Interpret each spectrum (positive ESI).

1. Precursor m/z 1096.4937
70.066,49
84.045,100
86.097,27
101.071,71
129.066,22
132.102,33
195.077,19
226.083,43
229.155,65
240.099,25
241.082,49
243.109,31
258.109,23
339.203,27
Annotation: Low-mass fragments fit 132.102 C6H14NO2+, 129.066 C5H9N2O2+, 101.071 C4H9N2O+, 86.097 C5H12N+, 84.045 C4H6NO+, 70.066 C4H8N+. No confident formula. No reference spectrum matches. RT 4.2 min.

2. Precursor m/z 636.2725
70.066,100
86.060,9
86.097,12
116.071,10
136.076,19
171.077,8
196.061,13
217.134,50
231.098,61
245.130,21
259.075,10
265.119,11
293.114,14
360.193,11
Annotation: Ion C29H42N5O9S+, likely [M+H]+ of C29H41N5O9S; structure open. This scan alone may not settle the call. Confidence 0.73. RT 4.2 min.
Annotated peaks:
  70.066 = C4H8N+
  86.060 = C4H8NO+
  86.097 = C5H12N+
  116.071 = C5H10NO2+
  136.076 = C8H10NO+
  171.077 = C7H11N2O3+
  196.061 = C9H10NO4+
  217.134 = C13H17N2O+
  231.098 = C9H15N2O5+
  245.130 = C14H17N2O2+
  265.119 = C13H17N2O4+
  293.114 = C14H17N2O5+
Structure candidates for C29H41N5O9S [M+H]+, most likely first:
  CS(=O)CCC(NC(=O)C(N)CCC(=O)O)C(=O)N1CCCC1C(=O)NC(Cc1ccccc1)C(=O)N1CCCC1C(=O)O (in silico) (0.11)
  something else (0.89)

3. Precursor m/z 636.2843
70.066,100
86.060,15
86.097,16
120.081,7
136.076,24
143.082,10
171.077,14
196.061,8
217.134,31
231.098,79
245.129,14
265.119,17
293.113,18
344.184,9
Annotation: Low-mass fragments fit 171.077 C7H11N2O3+, 143.082 C6H11N2O2+, 136.076 C8H10NO+, 120.081 C8H10N+, 86.097 C5H12N+, 86.060 C4H8NO+, 70.066 C4H8N+. No confident formula. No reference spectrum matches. RT 4.3 min.

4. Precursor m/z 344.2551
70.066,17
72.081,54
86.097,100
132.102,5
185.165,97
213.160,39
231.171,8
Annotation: [M+H]+ of C17H33N3O4; a weak lead is Val-Leu-Ile, CCC(C)C(NC(=O)C(CC(C)C)NC(=O)C(N)C(C)C)C(=O)O or something close to it. Likely class: Polypeptides. Confidence 0.52. RT 4.3 min.
Annotated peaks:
  70.066 = C4H8N+
  72.081 = C4H10N+
  86.097 = C5H12N+
  132.102 = C6H14NO2+
  185.165 = C10H21N2O+
  213.160 = C11H21N2O2+
  231.171 = C11H23N2O3+
Structure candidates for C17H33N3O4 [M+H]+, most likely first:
  Val-Ile-Ile, CCC(C)C(NC(=O)C(NC(=O)C(N)C(C)C)C(C)CC)C(=O)O (0.06)
  Val-Ile-Leu, CCC(C)C(NC(=O)C(N)C(C)C)C(=O)NC(CC(C)C)C(=O)O (0.04)
  Val-Leu-Ile, CCC(C)C(NC(=O)C(CC(C)C)NC(=O)C(N)C(C)C)C(=O)O (0.03)
  something else (0.87)

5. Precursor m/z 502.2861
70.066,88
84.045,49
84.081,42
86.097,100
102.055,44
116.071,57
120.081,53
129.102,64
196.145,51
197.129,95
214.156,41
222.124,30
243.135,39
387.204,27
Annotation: Low-mass fragments fit 129.102 C6H13N2O+, 120.081 C8H10N+, 116.071 C5H10NO2+, 102.055 C4H8NO2+, 86.097 C5H12N+, 84.081 C5H10N+, 84.045 C4H6NO+, 70.066 C4H8N+. Formula candidates: C20H41N5NaO8+ 0.26. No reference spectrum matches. RT 4.3 min.

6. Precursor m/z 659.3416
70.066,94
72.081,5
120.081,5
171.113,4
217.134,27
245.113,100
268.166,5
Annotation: [M+H]+ of C32H46N6O9; probably CC(NC(=O)C(N)C(C)C)C(=O)N1CCCC1C(=O)NC(Cc1ccccc1)C(=O)N1CCCC1C(=O)NC(CCC(=O)O)C(=O)O or a near isomer. Confidence 0.74. RT 4.3 min.
Annotated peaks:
  70.066 = C4H8N+
  72.081 = C4H10N+
  120.081 = C8H10N+
  171.113 = C8H15N2O2+
  217.134 = C13H17N2O+
  245.113 = C10H17N2O5+
  268.166 = C13H22N3O3+
Structure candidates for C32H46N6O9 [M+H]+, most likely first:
  CC(NC(=O)C(N)C(C)C)C(=O)N1CCCC1C(=O)NC(Cc1ccccc1)C(=O)N1CCCC1C(=O)NC(CCC(=O)O)C(=O)O (0.74)
  something else (0.26)

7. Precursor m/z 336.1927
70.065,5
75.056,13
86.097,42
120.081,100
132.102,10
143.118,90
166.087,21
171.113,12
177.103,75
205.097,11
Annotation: [M+H]+ of C17H25N3O4; a weak lead is Gly-Leu-Phe, CC(C)CC(NC(=O)CN)C(=O)NC(Cc1ccccc1)C(=O)O or something close to it. Confidence 0.52. RT 4.3 min.
Annotated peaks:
  70.065 = C4H8N+
  75.056 = C2H7N2O+
  86.097 = C5H12N+
  120.081 = C8H10N+
  132.102 = C6H14NO2+
  143.118 = C7H15N2O+
  166.087 = C9H12NO2+
  171.113 = C8H15N2O2+
  177.103 = C10H13N2O+
  205.097 = C11H13N2O2+
Structure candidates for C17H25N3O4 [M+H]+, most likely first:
  Gly-Leu-Phe, CC(C)CC(NC(=O)CN)C(=O)NC(Cc1ccccc1)C(=O)O (0.29)
  Gly-Phe-Leu, CC(C)CC(NC(=O)C(Cc1ccccc1)NC(=O)CN)C(=O)O (0.05)
  Gly-Phe-Ile, CCC(C)C(NC(=O)C(Cc1ccccc1)NC(=O)CN)C(=O)O (0.05)
  Gly-Ile-Phe, CCC(C)C(NC(=O)CN)C(=O)NC(Cc1ccccc1)C(=O)O (0.05)
  something else (0.56)

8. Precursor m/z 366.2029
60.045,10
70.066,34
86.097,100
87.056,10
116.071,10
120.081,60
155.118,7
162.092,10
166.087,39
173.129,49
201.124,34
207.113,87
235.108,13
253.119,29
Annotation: [M+H]+ of C18H27N3O5; a weak lead is Ser-Leu-Phe, CC(C)CC(NC(=O)C(N)CO)C(=O)NC(Cc1ccccc1)C(=O)O or something close to it. Likely class: Polypeptides. Confidence 0.52. RT 4.3 min.
Annotated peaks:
  60.045 = C2H6NO+
  70.066 = C4H8N+
  86.097 = C5H12N+
  87.056 = C3H7N2O+
  116.071 = C5H10NO2+
  120.081 = C8H10N+
  155.118 = C8H15N2O+
  162.092 = C10H12NO+
  166.087 = C9H12NO2+
  173.129 = C8H17N2O2+
  201.124 = C9H17N2O3+
  207.113 = C11H15N2O2+
  235.108 = C12H15N2O3+
  253.119 = C12H17N2O4+
Structure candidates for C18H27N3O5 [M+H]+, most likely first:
  Ser-Leu-Phe, CC(C)CC(NC(=O)C(N)CO)C(=O)NC(Cc1ccccc1)C(=O)O (0.25)
  Ser-Ile-Phe, CCC(C)C(NC(=O)C(N)CO)C(=O)NC(Cc1ccccc1)C(=O)O (0.07)
  something else (0.68)

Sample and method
Sample origin: Bacteroides thetaiotaomicron
Instrument: Q Exactive
Preparation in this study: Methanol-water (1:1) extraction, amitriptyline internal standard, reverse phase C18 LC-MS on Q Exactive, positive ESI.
Setting: anaerobic
Extract: methanol-water (1:1)
Dose: 50 uL
Treatment: phloretin
Time: 24 h
Medium: diluted BHI
Strain: VPI-5482
Material: culture supernatant
Method: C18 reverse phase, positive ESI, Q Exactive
Study: Bacteroides thetaiotaomicron
MassIVE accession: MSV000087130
